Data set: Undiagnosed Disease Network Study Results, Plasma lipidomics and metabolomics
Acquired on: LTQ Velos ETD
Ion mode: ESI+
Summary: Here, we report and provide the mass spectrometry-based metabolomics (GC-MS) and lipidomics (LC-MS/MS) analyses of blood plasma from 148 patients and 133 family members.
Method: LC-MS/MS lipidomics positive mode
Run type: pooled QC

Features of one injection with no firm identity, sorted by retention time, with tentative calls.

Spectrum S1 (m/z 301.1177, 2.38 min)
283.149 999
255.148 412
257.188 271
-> Composition C16H17N2O4+; not identified further. A better scan would help confirm this. Some main peaks are unassigned, so the spectrum may be mixed.

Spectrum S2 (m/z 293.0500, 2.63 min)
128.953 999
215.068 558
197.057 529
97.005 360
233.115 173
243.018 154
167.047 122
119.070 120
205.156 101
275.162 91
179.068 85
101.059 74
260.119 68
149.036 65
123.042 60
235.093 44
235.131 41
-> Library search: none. No confident formula. Fragments with one fitting formula: 119.070 C5H11O3+, 101.059 C5H9O2+.

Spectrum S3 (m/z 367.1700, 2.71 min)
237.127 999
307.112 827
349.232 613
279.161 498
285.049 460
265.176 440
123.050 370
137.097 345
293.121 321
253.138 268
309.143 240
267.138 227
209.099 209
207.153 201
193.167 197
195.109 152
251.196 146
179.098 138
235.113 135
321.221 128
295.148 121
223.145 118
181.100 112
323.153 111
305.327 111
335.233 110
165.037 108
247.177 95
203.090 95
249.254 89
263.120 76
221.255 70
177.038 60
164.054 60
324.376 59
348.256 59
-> Tentative composition C17H28NaO7+. A better scan would help confirm this.
